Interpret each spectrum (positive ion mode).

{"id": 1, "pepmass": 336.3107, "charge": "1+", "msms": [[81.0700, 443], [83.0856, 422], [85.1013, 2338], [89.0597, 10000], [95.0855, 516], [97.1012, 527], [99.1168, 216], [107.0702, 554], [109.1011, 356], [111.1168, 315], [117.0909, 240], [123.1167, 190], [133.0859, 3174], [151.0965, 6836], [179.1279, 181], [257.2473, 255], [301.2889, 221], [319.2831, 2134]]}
[M+NH4]+ of C18H38O4; probably Triethylene Glycol Monododecyl Ether, CCCCCCCCCCCCOCCOCCOCCO or a near isomer. Likely class: Organooxygen compounds. (p = 0.72). Retention time: 654 s.
Assigned peaks: m/z 319.2831 C18H39O4+ loss of NH3 | m/z 151.0965 C6H15O4+ loss of C12H27N | m/z 107.0702 C4H11O3+ | m/z 97.1012 C7H13+ | m/z 95.0855 C7H11+ | m/z 85.1013 C6H13+ | m/z 83.0856 C6H11+ | m/z 81.0700 C6H9+
Structure candidates for C18H38O4 [M+NH4]+, most likely first: Triethylene Glycol Monododecyl Ether, CCCCCCCCCCCCOCCOCCOCCO: 0.72 | 2-[2-[2-(10-methylundecoxy)ethoxy]ethoxy]ethanol, CC(C)CCCCCCCCCOCCOCCOCCO: 0.06 | 2-[2-[2-(3-methylundecoxy)ethoxy]ethoxy]ethanol, CCCCCCCCC(C)CCOCCOCCOCCO: 0.05 | 2-[2-[2-(9-methylundecoxy)ethoxy]ethoxy]ethanol, CCC(C)CCCCCCCCOCCOCCOCCO: 0.04 | 2-[2-[2-(5-methylundecoxy)ethoxy]ethoxy]ethanol, CCCCCCC(C)CCCCOCCOCCOCCO: 0.03 | something else: 0.10

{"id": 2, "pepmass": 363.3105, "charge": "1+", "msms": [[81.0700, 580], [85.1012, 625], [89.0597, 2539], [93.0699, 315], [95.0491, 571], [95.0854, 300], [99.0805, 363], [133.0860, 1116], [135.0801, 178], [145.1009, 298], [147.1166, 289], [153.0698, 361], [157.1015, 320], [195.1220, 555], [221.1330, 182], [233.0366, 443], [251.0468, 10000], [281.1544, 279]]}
Composition C20H43O5+; not identified further. Retention time: 656 s.

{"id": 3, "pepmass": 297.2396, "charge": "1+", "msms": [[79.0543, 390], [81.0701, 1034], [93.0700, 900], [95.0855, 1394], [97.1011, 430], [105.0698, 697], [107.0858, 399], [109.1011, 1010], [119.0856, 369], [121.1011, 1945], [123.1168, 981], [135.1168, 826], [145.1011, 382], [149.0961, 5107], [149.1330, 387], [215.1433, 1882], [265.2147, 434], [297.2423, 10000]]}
Low-mass fragments fit 97.1011 C7H13+, 95.0855 C7H11+, 93.0700 C7H9+, 81.0701 C6H9+, 79.0543 C6H7+. Formula: undetermined. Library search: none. Retention time: 657 s.

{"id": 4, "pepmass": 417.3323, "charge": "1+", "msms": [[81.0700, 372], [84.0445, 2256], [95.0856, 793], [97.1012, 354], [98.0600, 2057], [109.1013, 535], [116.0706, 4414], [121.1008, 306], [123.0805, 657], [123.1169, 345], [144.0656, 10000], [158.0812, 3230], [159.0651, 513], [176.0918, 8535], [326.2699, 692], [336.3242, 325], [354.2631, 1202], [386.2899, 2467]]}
Tentative composition C22H45N2O5+. (p = 0.56). Retention time: 657 s.
Assigned peaks: m/z 386.2899 C21H40NO5+ loss of CH5N | m/z 354.2631 C20H36NO4+ loss of C2H9NO | m/z 326.2699 C19H36NO3+ loss of C3H9NO2 | m/z 176.0918 C7H14NO4+ | m/z 159.0651 C7H11O4+ | m/z 158.0812 C7H12NO3+ | m/z 144.0656 C6H10NO3+ | m/z 123.0805 C8H11O+ | m/z 116.0706 C5H10NO2+ | m/z 109.1013 C8H13+ | m/z 98.0600 C5H8NO+ | m/z 95.0856 C7H11+ | m/z 84.0445 C4H6NO+

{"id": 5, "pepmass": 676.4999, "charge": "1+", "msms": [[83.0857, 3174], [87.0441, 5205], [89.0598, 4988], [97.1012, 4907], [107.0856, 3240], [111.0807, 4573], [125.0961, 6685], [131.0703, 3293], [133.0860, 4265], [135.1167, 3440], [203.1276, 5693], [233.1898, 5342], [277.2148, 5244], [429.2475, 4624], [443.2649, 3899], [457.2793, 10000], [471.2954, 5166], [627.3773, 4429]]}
Ion C36H70NO10+, likely [M+NH4]+ of C36H66O10; structure open. This scan alone may not settle the call. (p = 0.87). Retention time: 658 s.
Assigned peaks: m/z 233.1898 C16H25O+ | m/z 203.1276 C10H19O4+ | m/z 135.1167 C10H15+ | m/z 131.0703 C6H11O3+ | m/z 125.0961 C8H13O+ | m/z 111.0807 C7H11O+ | m/z 107.0856 C8H11+ | m/z 97.1012 C7H13+ | m/z 87.0441 C4H7O2+ | m/z 83.0857 C6H11+
Structure candidates for C36H66O10 [M+NH4]+, most likely first: CCCCCCCCCCCCc1ccc(OCCOCCOCCOCCOCCOCCOCCOCCOCCO)cc1: 0.06 | CCCCOCCOCCOCCOCCOCCOCCOCCOCCOCCOc1ccc(C(C)(C)CC(C)(C)C)cc1 (in silico): 0.04 | CCCCCCCCc1ccc(OCCOCCOCCOCCOCCOCCOCCOCCOCCOCCCC)cc1: 0.03 | something else: 0.87

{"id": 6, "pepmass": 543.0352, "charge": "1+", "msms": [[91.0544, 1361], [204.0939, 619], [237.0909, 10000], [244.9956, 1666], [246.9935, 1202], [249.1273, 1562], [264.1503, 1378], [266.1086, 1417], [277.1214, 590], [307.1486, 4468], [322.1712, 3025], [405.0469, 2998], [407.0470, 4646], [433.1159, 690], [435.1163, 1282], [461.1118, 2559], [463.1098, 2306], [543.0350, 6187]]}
Low-mass fragments fit 91.0544 C7H7+. Formula: undetermined. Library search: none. Retention time: 659 s.

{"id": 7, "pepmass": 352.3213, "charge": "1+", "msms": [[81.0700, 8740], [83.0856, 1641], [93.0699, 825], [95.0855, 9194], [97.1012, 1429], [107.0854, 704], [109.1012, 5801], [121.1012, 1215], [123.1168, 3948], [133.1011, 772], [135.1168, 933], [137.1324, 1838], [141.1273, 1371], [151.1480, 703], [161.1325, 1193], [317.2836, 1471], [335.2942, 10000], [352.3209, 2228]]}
A weak lead: FA 22:3, C22H38O2, [M+NH4]+. (p = 0.55). Retention time: 659 s.
Assigned peaks: m/z 352.3209 C22H42NO2+ precursor | m/z 335.2942 C22H39O2+ loss of NH3 | m/z 317.2836 C22H37O+ loss of H2O + NH3 | m/z 161.1325 C12H17+ loss of C10H25NO2 | m/z 151.1480 C11H19+ | m/z 141.1273 C9H17O+ | m/z 137.1324 C10H17+ | m/z 135.1168 C10H15+ | m/z 133.1011 C10H13+ | m/z 123.1168 C9H15+ | m/z 121.1012 C9H13+ | m/z 109.1012 C8H13+ | m/z 107.0854 C8H11+ | m/z 97.1012 C7H13+ | m/z 95.0855 C7H11+ | m/z 93.0699 C7H9+ | m/z 83.0856 C6H11+ | m/z 81.0700 C6H9+

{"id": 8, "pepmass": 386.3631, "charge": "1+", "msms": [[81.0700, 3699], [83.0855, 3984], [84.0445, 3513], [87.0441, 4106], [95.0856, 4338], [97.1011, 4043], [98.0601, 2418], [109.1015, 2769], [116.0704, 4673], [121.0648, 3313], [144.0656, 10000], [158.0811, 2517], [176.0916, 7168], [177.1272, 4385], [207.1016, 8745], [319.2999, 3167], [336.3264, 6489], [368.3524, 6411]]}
Tentative composition C23H48NO3+. This scan alone may not settle the call. (p = 0.70). Retention time: 659 s.
Assigned peaks: m/z 368.3524 C23H46NO2+ loss of H2O | m/z 336.3264 C22H42NO+ loss of CH6O2 | m/z 319.2999 C22H39O+ loss of CH9NO2 | m/z 177.1272 C12H17O+ | m/z 121.0648 C8H9O+ | m/z 116.0704 C5H10NO2+ | m/z 109.1015 C8H13+ | m/z 98.0601 C5H8NO+ | m/z 97.1011 C7H13+ | m/z 95.0856 C7H11+ | m/z 87.0441 C4H7O2+ | m/z 84.0445 C4H6NO+ | m/z 83.0855 C6H11+ | m/z 81.0700 C6H9+

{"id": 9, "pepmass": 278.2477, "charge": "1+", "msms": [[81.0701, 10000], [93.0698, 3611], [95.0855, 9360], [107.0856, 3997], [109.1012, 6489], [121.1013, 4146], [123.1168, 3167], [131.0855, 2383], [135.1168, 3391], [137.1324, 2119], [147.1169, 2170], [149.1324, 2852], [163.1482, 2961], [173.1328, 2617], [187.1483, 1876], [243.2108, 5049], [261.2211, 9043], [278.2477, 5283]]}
Probably FA 18:3 amide, C18H31NO, as [M+H]+. (p = 0.76). Retention time: 660 s.
Assigned peaks: m/z 278.2477 C18H32NO+ precursor | m/z 261.2211 C18H29O+ loss of NH3 | m/z 243.2108 C18H27+ loss of H2O + NH3 | m/z 163.1482 C12H19+ loss of C6H13NO | m/z 149.1324 C11H17+ loss of C7H15NO | m/z 147.1169 C11H15+ loss of C7H17NO | m/z 137.1324 C10H17+ loss of C8H15NO | m/z 135.1168 C10H15+ loss of C8H17NO | m/z 131.0855 C10H11+ loss of C8H21NO | m/z 123.1168 C9H15+ loss of C9H17NO | m/z 121.1013 C9H13+ loss of C9H19NO | m/z 109.1012 C8H13+ loss of C10H19NO | m/z 107.0856 C8H11+ loss of C10H21NO | m/z 95.0855 C7H11+ loss of C11H21NO | m/z 93.0698 C7H9+ loss of C11H23NO | m/z 81.0701 C6H9+ loss of C12H23NO

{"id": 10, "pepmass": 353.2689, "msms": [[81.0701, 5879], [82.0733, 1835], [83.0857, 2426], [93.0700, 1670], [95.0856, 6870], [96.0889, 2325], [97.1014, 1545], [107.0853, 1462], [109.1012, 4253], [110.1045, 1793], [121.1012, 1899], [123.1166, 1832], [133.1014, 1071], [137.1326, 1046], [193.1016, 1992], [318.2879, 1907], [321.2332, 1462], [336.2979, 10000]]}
Ion C21H37O4+, likely [M+H]+ of C21H36O4; structure open. (p = 0.76). Retention time: 661 s.
Assigned peaks: m/z 137.1326 C10H17+ | m/z 133.1014 C10H13+ | m/z 123.1166 C9H15+ | m/z 121.1012 C9H13+ | m/z 109.1012 C8H13+ | m/z 107.0853 C8H11+ | m/z 97.1014 C7H13+ | m/z 95.0856 C7H11+ | m/z 93.0700 C7H9+ | m/z 83.0857 C6H11+ | m/z 81.0701 C6H9+

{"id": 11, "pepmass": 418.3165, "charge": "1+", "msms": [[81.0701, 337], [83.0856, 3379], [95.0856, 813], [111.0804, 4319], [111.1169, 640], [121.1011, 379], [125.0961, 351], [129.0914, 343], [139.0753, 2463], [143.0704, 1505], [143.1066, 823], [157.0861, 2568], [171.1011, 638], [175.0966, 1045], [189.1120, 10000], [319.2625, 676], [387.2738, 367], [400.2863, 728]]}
Ion C22H44NO6+, likely [M+NH4]+ of C22H40O6; structure open. (p = 0.86). Retention time: 662 s.
Assigned peaks: m/z 319.2625 C21H35O2+ loss of CH9NO4 | m/z 189.1120 C9H17O4+ | m/z 175.0966 C8H15O4+ | m/z 171.1011 C9H15O3+ | m/z 157.0861 C8H13O3+ | m/z 143.1066 C8H15O2+ | m/z 143.0704 C7H11O3+ | m/z 139.0753 C8H11O2+ | m/z 111.1169 C8H15+ | m/z 111.0804 C7H11O+ | m/z 95.0856 C7H11+ | m/z 83.0856 C6H11+

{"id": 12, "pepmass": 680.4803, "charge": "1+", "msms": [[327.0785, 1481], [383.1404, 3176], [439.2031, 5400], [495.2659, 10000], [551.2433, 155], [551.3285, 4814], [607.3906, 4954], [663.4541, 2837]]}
[M+NH4]+ of C42H63O4P, probably Tris(2,4-di-tert-butylphenyl)phosphate, CC(C)(C)c1ccc(OP(=O)(Oc2ccc(C(C)(C)C)cc2C(C)(C)C)Oc2ccc(C(C)(C)C)cc2C(C)(C)C)c(C(C)(C)C)c1. Likely class: Organic phosphoric acids and derivatives. (p = 0.84). Retention time: 663 s.
Assigned peaks: m/z 663.4541 C42H64O4P+ loss of NH3 | m/z 607.3906 C38H56O4P+ loss of C4H11N | m/z 551.3285 C34H48O4P+ loss of C8H19N | m/z 495.2659 C30H40O4P+ loss of C12H27N | m/z 439.2031 C26H32O4P+ | m/z 383.1404 C22H24O4P+ | m/z 327.0785 C18H16O4P+
Structure candidates for C42H63O4P [M+NH4]+, most likely first: Tris(2,4-di-tert-butylphenyl)phosphate, CC(C)(C)c1ccc(OP(=O)(Oc2ccc(C(C)(C)C)cc2C(C)(C)C)Oc2ccc(C(C)(C)C)cc2C(C)(C)C)c(C(C)(C)C)c1: 0.84 | something else: 0.16

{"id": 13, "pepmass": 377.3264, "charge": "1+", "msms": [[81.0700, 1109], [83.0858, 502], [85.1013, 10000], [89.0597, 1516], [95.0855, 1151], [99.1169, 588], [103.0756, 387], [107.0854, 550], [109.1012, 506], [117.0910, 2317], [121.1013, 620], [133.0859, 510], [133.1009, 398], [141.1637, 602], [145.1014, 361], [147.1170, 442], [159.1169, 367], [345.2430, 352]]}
Ion C21H45O5+, likely [M+H]+ of C21H44O5; structure open. Likely class: Organooxygen compounds. This scan alone may not settle the call. (p = 0.92). Retention time: 666 s.
Assigned peaks: m/z 147.1170 C11H15+ | m/z 141.1637 C10H21+ | m/z 121.1013 C9H13+ | m/z 117.0910 C6H13O2+ | m/z 109.1012 C8H13+ | m/z 107.0854 C8H11+ | m/z 99.1169 C7H15+ | m/z 95.0855 C7H11+ | m/z 85.1013 C6H13+ | m/z 83.0858 C6H11+ | m/z 81.0700 C6H9+
Structure candidates for C21H44O5 [M+H]+, most likely first: 2-[2-[2-(2-tridecoxyethoxy)ethoxy]ethoxy]ethanol, CCCCCCCCCCCCCOCCOCCOCCOCCO: 0.42 | 2-[2-[2-[2-(11-methyldodecoxy)ethoxy]ethoxy]ethoxy]ethanol, CC(C)CCCCCCCCCCOCCOCCOCCOCCO: 0.03 | something else: 0.55

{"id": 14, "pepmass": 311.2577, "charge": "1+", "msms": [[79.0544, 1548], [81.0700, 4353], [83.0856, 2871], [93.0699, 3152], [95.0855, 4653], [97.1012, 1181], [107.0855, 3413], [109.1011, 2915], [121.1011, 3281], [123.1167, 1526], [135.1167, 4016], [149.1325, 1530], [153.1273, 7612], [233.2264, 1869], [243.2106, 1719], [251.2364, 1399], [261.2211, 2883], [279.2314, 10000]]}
Probably FA 18:2;O methyl ester, C19H34O3, as [M+H]+. (p = 0.79). Retention time: 667 s.
Assigned peaks: m/z 279.2314 C18H31O2+ loss of CH4O | m/z 261.2211 C18H29O+ loss of CH6O2 | m/z 251.2364 C17H31O+ loss of C2H4O2 | m/z 243.2106 C18H27+ loss of CH8O3 | m/z 233.2264 C17H29+ loss of C2H6O3 | m/z 153.1273 C10H17O+ loss of C9H18O2 | m/z 149.1325 C11H17+ loss of C8H18O3 | m/z 135.1167 C10H15+ loss of C9H20O3 | m/z 123.1167 C9H15+ loss of C10H20O3 | m/z 121.1011 C9H13+ loss of C10H22O3 | m/z 109.1011 C8H13+ | m/z 107.0855 C8H11+ | m/z 97.1012 C7H13+ | m/z 95.0855 C7H11+ | m/z 93.0699 C7H9+ | m/z 83.0856 C6H11+ | m/z 81.0700 C6H9+ | m/z 79.0544 C6H7+

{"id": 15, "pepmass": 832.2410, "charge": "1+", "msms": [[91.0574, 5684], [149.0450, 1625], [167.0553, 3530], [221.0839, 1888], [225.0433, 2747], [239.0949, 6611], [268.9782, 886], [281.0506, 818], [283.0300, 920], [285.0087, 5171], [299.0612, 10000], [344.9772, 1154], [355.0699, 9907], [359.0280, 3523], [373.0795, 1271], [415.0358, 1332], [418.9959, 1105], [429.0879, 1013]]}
Reads as siloxane background ion. (p = 0.95). Retention time: 668 s.

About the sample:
Source given for the study: environmental samples
MS platform: Q Exactive
Material: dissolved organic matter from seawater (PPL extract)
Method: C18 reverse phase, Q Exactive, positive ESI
Extract: solid phase extraction (PPL), methanol
Data set: Lab ETNP 2017 and 2018
Keywords: DOM, marine metabolomes
Accession: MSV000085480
